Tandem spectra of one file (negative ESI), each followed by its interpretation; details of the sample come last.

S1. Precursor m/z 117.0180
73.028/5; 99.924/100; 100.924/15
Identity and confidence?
Likely inorganic or metal-containing ion. Confidence 0.80. The spectrum may be mixed. Retention 21.2 min. Collision energy 21.5.

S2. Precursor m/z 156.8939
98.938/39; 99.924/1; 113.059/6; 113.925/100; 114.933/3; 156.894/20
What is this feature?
Likely inorganic or metal-containing ion. Confidence 0.80. The spectrum may be mixed. Retention 21.2 min. Collision energy 21.5.

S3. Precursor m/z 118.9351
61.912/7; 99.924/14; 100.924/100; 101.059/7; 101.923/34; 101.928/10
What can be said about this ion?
Likely inorganic or metal-containing ion. Confidence 0.80. The spectrum may be mixed. Retention 21.2 min. Collision energy 21.5.

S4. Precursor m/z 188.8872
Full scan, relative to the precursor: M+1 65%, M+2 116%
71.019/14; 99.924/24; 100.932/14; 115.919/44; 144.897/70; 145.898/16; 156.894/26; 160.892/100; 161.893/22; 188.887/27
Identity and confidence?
Likely inorganic or metal-containing ion. Confidence 0.80. Retention 21.2 min. Collision energy 21.5.

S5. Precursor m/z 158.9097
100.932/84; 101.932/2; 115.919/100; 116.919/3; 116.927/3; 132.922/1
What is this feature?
Likely inorganic or metal-containing ion. Confidence 0.80. The spectrum may be mixed. Retention 21.2 min. Collision energy 21.5.

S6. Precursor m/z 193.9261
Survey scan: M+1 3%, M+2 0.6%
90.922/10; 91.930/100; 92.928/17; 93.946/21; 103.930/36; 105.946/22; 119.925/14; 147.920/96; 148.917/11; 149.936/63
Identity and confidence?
Likely inorganic or metal-containing ion. Confidence 0.80. Retention 21.3 min. Collision energy 21.5.

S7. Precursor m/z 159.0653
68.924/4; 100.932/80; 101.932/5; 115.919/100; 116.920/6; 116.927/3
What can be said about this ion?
Likely inorganic or metal-containing ion. Confidence 0.80. The spectrum may be mixed. Retention 21.3 min. Collision energy 21.5.

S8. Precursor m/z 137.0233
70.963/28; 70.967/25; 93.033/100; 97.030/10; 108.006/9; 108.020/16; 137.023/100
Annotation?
Precursor loses CO2 to 93.033. Formula: undetermined. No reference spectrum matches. The spectrum may be mixed. Retention 21.3 min. Collision energy 21.5.

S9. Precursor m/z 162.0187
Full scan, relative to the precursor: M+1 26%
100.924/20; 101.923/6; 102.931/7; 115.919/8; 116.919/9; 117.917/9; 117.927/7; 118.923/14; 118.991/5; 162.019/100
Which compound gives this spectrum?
Likely inorganic or metal-containing ion. Confidence 0.80. Retention 21.3 min. Collision energy 21.5.

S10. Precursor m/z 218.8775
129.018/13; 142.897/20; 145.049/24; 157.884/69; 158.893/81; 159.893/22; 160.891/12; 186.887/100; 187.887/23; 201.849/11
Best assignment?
Likely inorganic or metal-containing ion. Confidence 0.80. Retention 21.3 min. Collision energy 21.5.

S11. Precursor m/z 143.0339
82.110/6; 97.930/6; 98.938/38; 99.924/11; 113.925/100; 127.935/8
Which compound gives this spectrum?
Likely inorganic or metal-containing ion. Confidence 0.80. The spectrum may be mixed. Retention 21.3 min. Collision energy 21.5.

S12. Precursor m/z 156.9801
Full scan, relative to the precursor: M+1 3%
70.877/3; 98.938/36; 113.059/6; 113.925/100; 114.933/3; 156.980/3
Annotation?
Likely inorganic or metal-containing ion. Confidence 0.80. Retention 21.3 min. Collision energy 21.5.

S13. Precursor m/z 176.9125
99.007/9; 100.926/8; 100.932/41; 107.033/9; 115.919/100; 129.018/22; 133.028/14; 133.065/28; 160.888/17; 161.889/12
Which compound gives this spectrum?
Likely inorganic or metal-containing ion. Confidence 0.80. Retention 21.3 min. Collision energy 21.5.

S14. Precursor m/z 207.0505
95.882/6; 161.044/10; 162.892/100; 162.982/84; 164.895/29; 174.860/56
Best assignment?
Likely inorganic or metal-containing ion. Confidence 0.80. The spectrum may be mixed. Retention 21.3 min. Collision energy 21.5.

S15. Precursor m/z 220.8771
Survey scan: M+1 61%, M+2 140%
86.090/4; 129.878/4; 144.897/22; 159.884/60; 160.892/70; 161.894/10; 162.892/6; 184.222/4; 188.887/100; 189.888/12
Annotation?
Likely inorganic or metal-containing ion. Confidence 0.80. Retention 21.3 min. Collision energy 21.5.

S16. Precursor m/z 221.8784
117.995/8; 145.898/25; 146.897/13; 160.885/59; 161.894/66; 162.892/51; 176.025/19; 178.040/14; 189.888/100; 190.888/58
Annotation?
Likely inorganic or metal-containing ion. Confidence 0.80. Retention 21.3 min. Collision energy 21.5.

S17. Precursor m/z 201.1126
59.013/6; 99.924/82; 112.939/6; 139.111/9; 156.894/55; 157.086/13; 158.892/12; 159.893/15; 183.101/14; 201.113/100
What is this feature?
Tentative composition C10H17O4-. A better scan would help confirm this. The spectrum may be mixed. Retention 21.3 min. Collision energy 21.5.

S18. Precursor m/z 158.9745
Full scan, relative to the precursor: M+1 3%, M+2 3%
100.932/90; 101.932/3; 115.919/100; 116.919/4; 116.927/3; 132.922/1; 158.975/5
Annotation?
Likely inorganic or metal-containing ion. Confidence 0.80. Retention 21.3 min. Collision energy 21.5.

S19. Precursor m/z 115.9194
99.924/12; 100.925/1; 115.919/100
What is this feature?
Likely inorganic or metal-containing ion. A better scan would help confirm this. Confidence 0.78. Retention 21.3 min. Collision energy 21.5.

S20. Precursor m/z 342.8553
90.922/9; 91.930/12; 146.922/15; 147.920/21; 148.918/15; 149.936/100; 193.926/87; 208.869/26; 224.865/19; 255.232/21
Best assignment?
Likely inorganic or metal-containing ion. Confidence 0.80. Retention 21.3 min. Collision energy 21.5.

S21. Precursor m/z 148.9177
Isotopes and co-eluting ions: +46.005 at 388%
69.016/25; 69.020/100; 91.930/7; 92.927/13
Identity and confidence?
Likely inorganic or metal-containing ion. A better scan would help confirm this. Confidence 0.78. Retention 21.4 min. Collision energy 21.5.

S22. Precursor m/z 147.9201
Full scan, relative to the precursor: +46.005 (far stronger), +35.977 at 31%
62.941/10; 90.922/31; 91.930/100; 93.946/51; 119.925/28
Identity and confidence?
Likely inorganic or metal-containing ion. Confidence 0.80. Retention 21.4 min. Collision energy 21.5.

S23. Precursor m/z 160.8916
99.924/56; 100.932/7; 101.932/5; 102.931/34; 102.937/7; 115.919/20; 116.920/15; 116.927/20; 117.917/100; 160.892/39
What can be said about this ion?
Likely inorganic or metal-containing ion. Confidence 0.80. The spectrum may be mixed. Retention 21.4 min. Collision energy 21.5.

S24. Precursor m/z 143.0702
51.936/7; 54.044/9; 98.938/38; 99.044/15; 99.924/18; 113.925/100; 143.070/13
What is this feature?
Likely inorganic or metal-containing ion. Confidence 0.80. The spectrum may be mixed. Retention 21.4 min. Collision energy 21.5.

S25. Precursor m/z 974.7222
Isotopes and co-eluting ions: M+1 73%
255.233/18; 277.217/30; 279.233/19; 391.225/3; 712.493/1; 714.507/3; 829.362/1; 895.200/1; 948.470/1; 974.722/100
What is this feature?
Ion C57H101NO9P-, likely [M-H]- of C57H102NO9P; structure open. Likely class: Glycerophospholipids. Confidence 0.96. Retention 21.4 min. Collision energy 21.5.
Fragment ions: 255.233 C16H31O2-; 277.217 C18H29O2-; 279.233 C18H31O2-; 391.225 C19H36O6P-; 712.493 C39H71NO8P-; 714.507 C39H73NO8P-; 974.722 C57H101NO9P- precursor
Structure candidates for C57H102NO9P [M-H]-, most likely first: CCC=CCC=CCC=CCCCCCCCC(=O)OC(COC(=O)CCCCCCCCCCCCCCC)COP(=O)(O)OCCNC(=O)CCCCCCCC=CCC=CCCCCC, p=0.30; CCC=CCC=CCC=CCCCCCCCC(=O)OCC(COP(=O)(O)OCCNC(=O)CCCCCCCC=CCC=CCCCCC)OC(=O)CCCCCCCCCCCCCCC, p=0.10; other, p=0.60

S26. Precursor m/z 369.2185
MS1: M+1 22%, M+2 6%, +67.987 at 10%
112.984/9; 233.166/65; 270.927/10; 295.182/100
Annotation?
Tentative composition C22H29N2O3-. A better scan would help confirm this. Confidence 0.72. Retention 21.4 min. Collision energy 21.5.
Fragment ions: 233.166 C14H21N2O-; 295.182 C19H23N2O- loss of C3H6O2

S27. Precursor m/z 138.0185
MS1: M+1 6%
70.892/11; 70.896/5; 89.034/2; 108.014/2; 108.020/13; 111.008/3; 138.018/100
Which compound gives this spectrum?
Precursor loses HCN to 111.008. Formula: undetermined. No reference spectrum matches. Retention 21.4 min. Collision energy 21.5.

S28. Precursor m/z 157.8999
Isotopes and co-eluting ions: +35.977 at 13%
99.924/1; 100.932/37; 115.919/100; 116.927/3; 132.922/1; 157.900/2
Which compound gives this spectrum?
Likely inorganic or metal-containing ion. Confidence 0.80. Retention 21.4 min. Collision energy 21.5.

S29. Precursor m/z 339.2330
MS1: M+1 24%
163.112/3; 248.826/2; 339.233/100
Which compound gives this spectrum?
Likely 2,2`-Methylenebis(6-tert-butyl-p-cresol), Cc1cc(Cc2cc(C)cc(C(C)(C)C)c2O)c(O)c(C(C)(C)C)c1 (C23H32O2, [M-H]-). Retention 21.4 min. Collision energy 21.5.

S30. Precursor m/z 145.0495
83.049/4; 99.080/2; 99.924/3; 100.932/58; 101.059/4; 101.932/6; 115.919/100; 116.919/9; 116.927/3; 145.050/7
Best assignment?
Likely inorganic or metal-containing ion. Confidence 0.80. The spectrum may be mixed. Retention 21.4 min. Collision energy 21.5.

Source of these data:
Sample origin: Solanum lycopersicum
MS platform: Thermo Q Exactive Plus Orbitrap
Sample metadata: treatment: hypoxia (48 h waterlogging); method: C30 reversed phase, negative mode; strain: Moneymaker; extract: isopropanol/chloroform/methanol lipid extraction; material: roots; chromatography: Reversed phase; Thermo Accucore C30 (150 x 2.1mm,2.6um)
Title: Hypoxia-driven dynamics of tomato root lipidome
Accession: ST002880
